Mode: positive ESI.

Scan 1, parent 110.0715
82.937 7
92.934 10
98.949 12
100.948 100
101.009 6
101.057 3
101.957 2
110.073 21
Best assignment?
Ion formula probably C5H8N3+. A better scan would help confirm this. Some main peaks are unassigned, so the spectrum may be mixed. It comes off at 9.9 min.

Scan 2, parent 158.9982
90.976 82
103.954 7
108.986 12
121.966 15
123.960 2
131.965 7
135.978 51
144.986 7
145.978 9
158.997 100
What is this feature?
Likely inorganic or metal-containing ion. It comes off at 9.9 min.

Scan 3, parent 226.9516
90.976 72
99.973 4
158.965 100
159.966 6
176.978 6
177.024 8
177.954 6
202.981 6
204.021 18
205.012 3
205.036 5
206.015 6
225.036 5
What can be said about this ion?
Probably not a sample metabolite as such: salt cluster ion, C3HO4F3Na3+. A better scan would help confirm this. It comes off at 9.9 min.

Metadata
Sample origin: Homo sapiens
Instrument: maXis
Preparation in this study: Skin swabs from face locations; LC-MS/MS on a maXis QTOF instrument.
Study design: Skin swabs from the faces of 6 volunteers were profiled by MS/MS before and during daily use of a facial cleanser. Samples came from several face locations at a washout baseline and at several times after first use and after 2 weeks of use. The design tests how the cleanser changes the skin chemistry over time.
Sample: time: day 14, 88 hours after use; material: facial skin swab; treatment: Colgate facial cleanser
Data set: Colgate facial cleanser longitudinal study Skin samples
Keywords: Facial cleanser, skin, temporal
Accession: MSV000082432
